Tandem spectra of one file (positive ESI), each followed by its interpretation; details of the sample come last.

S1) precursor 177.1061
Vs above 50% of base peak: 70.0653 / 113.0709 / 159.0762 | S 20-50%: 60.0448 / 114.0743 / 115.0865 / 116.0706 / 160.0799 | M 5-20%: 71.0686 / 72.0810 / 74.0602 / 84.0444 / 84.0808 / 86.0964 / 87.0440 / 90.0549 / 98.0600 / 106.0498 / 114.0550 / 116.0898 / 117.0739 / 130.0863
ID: [M+H]+ of C6H13N3O3, probably Citrulline, NC(=O)NCCCC(N)C(=O)O. The selected precursor is its M+1 isotope peak. (p = 0.83). Elutes at 0.4 min.

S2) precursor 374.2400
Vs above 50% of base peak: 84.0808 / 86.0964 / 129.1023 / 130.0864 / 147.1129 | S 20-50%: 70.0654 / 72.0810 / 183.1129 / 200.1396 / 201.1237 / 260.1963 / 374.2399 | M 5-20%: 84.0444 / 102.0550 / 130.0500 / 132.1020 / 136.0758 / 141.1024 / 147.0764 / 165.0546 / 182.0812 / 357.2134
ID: Main product ions: 147.1129 C6H15N2O2+, 129.1023 C6H13N2O+, 86.0964 C5H12N+, 84.0808 C5H10N+. Tentatively asparagylleucyllysine, CC(C)CC(NC(=O)C(N)CC(N)=O)C(=O)NC(CCCCN)C(=O)O or a related isomer (C16H31N5O5, [M+H]+). (p = 0.51). Elutes at 0.4 min.
Chance of each structure for C16H31N5O5 [M+H]+: asparagylleucyllysine, CC(C)CC(NC(=O)C(N)CC(N)=O)C(=O)NC(CCCCN)C(=O)O: 0.21 | asparagylisoleucyllysine, CCC(C)C(NC(=O)C(N)CC(N)=O)C(=O)NC(CCCCN)C(=O)O: 0.07 | other: 0.72

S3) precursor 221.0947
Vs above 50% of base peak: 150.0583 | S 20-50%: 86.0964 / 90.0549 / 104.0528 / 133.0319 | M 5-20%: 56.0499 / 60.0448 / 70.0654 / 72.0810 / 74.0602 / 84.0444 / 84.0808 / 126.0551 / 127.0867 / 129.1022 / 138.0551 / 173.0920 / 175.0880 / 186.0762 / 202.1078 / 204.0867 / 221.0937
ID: Main product ions: 150.0583 C5H12NO2S+, 133.0319 C5H9O2S+, 104.0528 C4H10NS+, 90.0549 C3H8NO2+, 86.0964 C5H12N+, 72.0810 C4H10N+. Tentatively Alanyl-methionine, CSCCC(NC(=O)C(C)N)C(=O)O or a related isomer (C8H16N2O3S, [M+H]+). (p = 0.52). Elutes at 0.5 min.
Chance of each structure for C8H16N2O3S [M+H]+: Alanyl-methionine, CSCCC(NC(=O)C(C)N)C(=O)O: 0.52 | other: 0.48

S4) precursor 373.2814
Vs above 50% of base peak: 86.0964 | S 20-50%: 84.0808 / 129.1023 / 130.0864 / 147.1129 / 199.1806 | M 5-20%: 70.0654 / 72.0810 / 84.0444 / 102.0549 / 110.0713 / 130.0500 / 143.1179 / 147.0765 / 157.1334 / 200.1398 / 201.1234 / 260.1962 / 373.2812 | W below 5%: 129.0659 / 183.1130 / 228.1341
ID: Tentatively leucylisoleucyllysine, CCC(C)C(NC(=O)C(N)CC(C)C)C(=O)NC(CCCCN)C(=O)O or a related isomer (C18H36N4O4, [M+H]+). (p = 0.52). Elutes at 0.6 min.

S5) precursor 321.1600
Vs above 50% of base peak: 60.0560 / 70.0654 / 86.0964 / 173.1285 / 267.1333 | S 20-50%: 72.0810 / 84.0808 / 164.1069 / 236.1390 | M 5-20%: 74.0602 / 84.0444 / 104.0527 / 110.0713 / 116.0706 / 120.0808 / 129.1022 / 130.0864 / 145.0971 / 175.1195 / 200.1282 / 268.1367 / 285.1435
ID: By mass alone: 86.0964 C5H12N+, 84.0808 C5H10N+, 74.0602 C3H8NO+, 72.0810 C4H10N+, 70.0654 C4H8N+. Commonly read as 86.0964 (leucine or isoleucine immonium), 84.0808 (lysine or pipecolate immonium), 70.0654 (proline immonium), though other structures fit. Elutes at 0.6 min.

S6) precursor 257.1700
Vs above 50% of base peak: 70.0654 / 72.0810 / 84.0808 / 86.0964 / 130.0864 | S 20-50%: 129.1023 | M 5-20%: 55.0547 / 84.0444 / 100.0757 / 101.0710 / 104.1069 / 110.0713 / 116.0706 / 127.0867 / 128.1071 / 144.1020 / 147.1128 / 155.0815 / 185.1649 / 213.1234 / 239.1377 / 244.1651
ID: By mass alone: 86.0964 C5H12N+, 84.0808 C5H10N+, 84.0444 C4H6NO+, 72.0810 C4H10N+, 70.0654 C4H8N+. Commonly read as 86.0964 (leucine or isoleucine immonium), 84.0808 (lysine or pipecolate immonium), 70.0654 (proline immonium), though other structures fit. Elutes at 0.6 min.

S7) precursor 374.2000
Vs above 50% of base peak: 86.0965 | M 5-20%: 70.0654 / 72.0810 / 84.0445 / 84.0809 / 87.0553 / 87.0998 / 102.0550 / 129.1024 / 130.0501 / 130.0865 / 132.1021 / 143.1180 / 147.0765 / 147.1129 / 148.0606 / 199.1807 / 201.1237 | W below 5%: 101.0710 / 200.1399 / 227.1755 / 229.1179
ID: Ion formula probably C15H28N5O6+. This spectrum alone may not be enough to confirm it. (p = 0.66). Elutes at 0.7 min.

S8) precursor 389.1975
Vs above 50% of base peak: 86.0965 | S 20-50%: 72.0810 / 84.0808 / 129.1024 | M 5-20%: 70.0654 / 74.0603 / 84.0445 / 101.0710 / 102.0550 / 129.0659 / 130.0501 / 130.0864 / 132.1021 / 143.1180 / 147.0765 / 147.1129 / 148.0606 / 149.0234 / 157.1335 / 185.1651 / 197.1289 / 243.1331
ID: By mass alone: 86.0965 C5H12N+, 84.0808 C5H10N+, 84.0445 C4H6NO+, 72.0810 C4H10N+, 70.0654 C4H8N+. Commonly read as 86.0965 (leucine or isoleucine immonium), 84.0808 (lysine or pipecolate immonium), 84.0445 (glutamate or glutamine fragment), though other structures fit. Elutes at 0.8 min.

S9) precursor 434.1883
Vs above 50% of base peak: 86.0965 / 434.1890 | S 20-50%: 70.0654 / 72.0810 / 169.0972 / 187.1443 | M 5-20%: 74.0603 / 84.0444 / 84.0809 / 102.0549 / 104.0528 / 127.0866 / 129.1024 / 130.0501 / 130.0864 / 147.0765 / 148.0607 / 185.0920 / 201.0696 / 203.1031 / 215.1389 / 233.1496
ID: By mass alone: 86.0965 C5H12N+, 84.0809 C5H10N+, 74.0603 C3H8NO+, 72.0810 C4H10N+, 70.0654 C4H8N+. Commonly read as 86.0965 (leucine or isoleucine immonium), 84.0809 (lysine or pipecolate immonium), 70.0654 (proline immonium), though other structures fit. Elutes at 0.8 min.

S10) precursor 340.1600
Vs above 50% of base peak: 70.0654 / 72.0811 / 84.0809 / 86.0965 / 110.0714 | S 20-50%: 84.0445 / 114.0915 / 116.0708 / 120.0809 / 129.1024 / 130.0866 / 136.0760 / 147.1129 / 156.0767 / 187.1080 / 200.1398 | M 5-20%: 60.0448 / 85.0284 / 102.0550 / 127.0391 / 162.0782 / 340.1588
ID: By mass alone: 120.0809 C8H10N+, 86.0965 C5H12N+, 84.0809 C5H10N+, 72.0811 C4H10N+, 70.0654 C4H8N+. Commonly read as 120.0809 (phenylalanine immonium), 86.0965 (leucine or isoleucine immonium), 84.0809 (lysine or pipecolate immonium), though other structures fit. Elutes at 0.8 min.

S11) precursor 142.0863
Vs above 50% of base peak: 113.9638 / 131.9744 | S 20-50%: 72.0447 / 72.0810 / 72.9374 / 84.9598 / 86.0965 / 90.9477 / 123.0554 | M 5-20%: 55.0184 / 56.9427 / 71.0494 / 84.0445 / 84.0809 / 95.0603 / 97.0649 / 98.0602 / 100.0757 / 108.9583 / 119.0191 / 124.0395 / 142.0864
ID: Precursor loses C2H2O to 100.0757. Fragments: 86.0965 C5H12N+, 84.0445 C4H6NO+, 72.0810 C4H10N+, 72.0447 C3H6NO+. Ion formula probably C7H12NO2+. Much of the strong signal is not assigned to this ion. Elutes at 0.8 min.

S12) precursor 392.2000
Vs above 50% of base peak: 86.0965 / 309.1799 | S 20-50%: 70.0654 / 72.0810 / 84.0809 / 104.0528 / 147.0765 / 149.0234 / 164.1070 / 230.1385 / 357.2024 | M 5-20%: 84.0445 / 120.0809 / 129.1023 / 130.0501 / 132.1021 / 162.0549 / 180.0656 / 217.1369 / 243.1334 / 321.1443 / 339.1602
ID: By mass alone: 86.0965 C5H12N+, 84.0809 C5H10N+, 84.0445 C4H6NO+, 72.0810 C4H10N+, 70.0654 C4H8N+. Commonly read as 86.0965 (leucine or isoleucine immonium), 84.0809 (lysine or pipecolate immonium), 84.0445 (glutamate or glutamine fragment), though other structures fit. Elutes at 0.8 min.

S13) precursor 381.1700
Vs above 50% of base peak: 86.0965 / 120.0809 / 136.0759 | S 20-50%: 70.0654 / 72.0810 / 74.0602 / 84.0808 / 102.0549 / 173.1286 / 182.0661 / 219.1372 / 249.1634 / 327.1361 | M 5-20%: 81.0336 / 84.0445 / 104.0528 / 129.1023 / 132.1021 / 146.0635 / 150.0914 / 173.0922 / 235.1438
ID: By mass alone: 120.0809 C8H10N+, 86.0965 C5H12N+, 84.0808 C5H10N+, 72.0810 C4H10N+, 70.0654 C4H8N+. Commonly read as 120.0809 (phenylalanine immonium), 86.0965 (leucine or isoleucine immonium), 84.0808 (lysine or pipecolate immonium), though other structures fit. Elutes at 0.8 min.

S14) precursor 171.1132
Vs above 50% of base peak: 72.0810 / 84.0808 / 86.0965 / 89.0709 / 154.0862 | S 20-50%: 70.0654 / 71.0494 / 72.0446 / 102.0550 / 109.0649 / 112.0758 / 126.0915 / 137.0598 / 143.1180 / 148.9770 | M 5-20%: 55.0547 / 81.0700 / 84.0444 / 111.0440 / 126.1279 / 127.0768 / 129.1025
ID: Precursor loses NH3 to 154.0862, CO to 143.1180, C2H2O to 129.1025, CH3NO to 126.0915. Main product ions: 154.0862 C8H12NO2+, 89.0709 C3H9N2O+, 86.0965 C5H12N+, 84.0808 C5H10N+, 72.0810 C4H10N+, 72.0446 C3H6NO+. Likely formula C8H14N2O2 ([M+H]+, ion C8H15N2O2+). (p = 0.73). Elutes at 0.9 min.
Chance of each structure for C8H14N2O2 [M+H]+: 2-methyl-5-propan-2-yl-2,5-dihydropyrazine-3,6-diol, CC1N=C(O)C(C(C)C)N=C1O: 0.11 | other: 0.89

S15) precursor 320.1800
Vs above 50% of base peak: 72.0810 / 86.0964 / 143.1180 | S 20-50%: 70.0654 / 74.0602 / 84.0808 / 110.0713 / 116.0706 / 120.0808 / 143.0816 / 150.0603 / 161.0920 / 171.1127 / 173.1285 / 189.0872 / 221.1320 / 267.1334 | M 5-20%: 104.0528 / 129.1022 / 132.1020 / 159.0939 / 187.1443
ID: Likely formula C13H25N3O6 ([M+H]+, ion C13H26N3O6+). This scan alone may not settle the call. (p = 0.78). Elutes at 0.9 min.
Chance of each structure for C13H25N3O6 [M+H]+: Thr-Ser-Ile, CCC(C)C(NC(=O)C(CO)NC(=O)C(N)C(C)O)C(=O)O: 0.05 | Thr-Ser-Leu, CC(C)CC(NC(=O)C(CO)NC(=O)C(N)C(C)O)C(=O)O: 0.05 | other: 0.90

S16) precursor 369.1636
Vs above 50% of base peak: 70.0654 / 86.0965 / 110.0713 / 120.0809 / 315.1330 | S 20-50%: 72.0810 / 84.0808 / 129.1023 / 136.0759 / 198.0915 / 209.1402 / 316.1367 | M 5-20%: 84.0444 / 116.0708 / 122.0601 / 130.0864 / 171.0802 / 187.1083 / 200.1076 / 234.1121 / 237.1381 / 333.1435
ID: Precursor loses 2 H2O to 333.1435, 3 H2O to 315.1330. Ion formula probably C17H25N2O7+. This spectrum alone may not be enough to confirm it. (p = 0.60). Elutes at 0.9 min.

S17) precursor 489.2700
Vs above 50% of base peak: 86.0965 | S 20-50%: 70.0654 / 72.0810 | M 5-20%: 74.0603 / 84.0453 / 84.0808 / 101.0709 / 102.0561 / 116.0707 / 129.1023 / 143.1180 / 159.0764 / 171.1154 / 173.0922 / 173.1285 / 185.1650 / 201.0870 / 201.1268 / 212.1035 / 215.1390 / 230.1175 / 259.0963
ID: By mass alone: 86.0965 C5H12N+, 84.0453 C4H6NO+, 74.0603 C3H8NO+, 72.0810 C4H10N+, 70.0654 C4H8N+. Commonly read as 86.0965 (leucine or isoleucine immonium), 84.0453 (glutamate or glutamine fragment), 70.0654 (proline immonium), though other structures fit. Elutes at 1.0 min.

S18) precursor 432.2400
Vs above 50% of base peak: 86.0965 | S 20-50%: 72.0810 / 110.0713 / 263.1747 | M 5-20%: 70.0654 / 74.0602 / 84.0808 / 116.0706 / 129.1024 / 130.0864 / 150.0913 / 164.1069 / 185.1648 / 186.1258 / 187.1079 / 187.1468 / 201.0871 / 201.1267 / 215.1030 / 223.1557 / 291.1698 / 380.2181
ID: By mass alone: 86.0965 C5H12N+, 84.0808 C5H10N+, 74.0602 C3H8NO+, 72.0810 C4H10N+, 70.0654 C4H8N+. Commonly read as 86.0965 (leucine or isoleucine immonium), 70.0654 (proline immonium), though other structures fit. Elutes at 1.1 min.

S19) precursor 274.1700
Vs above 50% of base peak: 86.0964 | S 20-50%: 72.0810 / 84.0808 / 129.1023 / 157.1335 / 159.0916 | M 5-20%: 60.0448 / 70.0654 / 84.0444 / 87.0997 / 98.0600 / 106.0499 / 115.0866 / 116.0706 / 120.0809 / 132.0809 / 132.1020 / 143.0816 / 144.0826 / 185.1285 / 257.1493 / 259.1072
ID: By mass alone: 115.0866 C5H11N2O+, 86.0964 C5H12N+, 84.0808 C5H10N+, 72.0810 C4H10N+, 70.0654 C4H8N+. Commonly read as 86.0964 (leucine or isoleucine immonium), 84.0808 (lysine or pipecolate immonium), though other structures fit. Elutes at 1.2 min.

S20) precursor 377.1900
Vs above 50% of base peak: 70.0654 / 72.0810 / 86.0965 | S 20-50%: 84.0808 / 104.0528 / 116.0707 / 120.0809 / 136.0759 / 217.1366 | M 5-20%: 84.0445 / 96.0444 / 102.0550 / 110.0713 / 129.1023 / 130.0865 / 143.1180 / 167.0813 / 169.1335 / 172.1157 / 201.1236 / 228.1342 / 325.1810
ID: Ion formula probably C16H29N2O8+. This spectrum alone may not be enough to confirm it. (p = 0.55). Elutes at 1.2 min.

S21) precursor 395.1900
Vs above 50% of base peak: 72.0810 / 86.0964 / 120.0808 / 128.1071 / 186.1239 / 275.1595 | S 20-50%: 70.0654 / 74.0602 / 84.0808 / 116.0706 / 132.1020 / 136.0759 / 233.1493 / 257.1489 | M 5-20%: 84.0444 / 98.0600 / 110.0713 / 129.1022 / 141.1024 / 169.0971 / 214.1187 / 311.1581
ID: Ion formula probably C18H27N4O6+. This scan alone may not settle the call. (p = 0.53). Elutes at 1.2 min.

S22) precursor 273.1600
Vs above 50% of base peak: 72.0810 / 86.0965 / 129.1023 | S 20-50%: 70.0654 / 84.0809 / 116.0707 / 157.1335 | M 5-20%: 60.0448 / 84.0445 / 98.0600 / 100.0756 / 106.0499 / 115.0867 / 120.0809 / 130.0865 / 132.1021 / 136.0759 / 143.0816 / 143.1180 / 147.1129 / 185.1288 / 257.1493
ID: Ion formula probably C16H21N2O2+. This spectrum alone may not be enough to confirm it. (p = 0.58). Elutes at 1.2 min.

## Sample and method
Sample origin: Mus musculus
Instrument: Q Exactive
Treatment: air (control)
Time: age 10 weeks
Medium: high-fat diet
Method: RPLC positive mode Q Exactive
Material: feces
Genotype: Ldlr knockout
Health: healthy
Study: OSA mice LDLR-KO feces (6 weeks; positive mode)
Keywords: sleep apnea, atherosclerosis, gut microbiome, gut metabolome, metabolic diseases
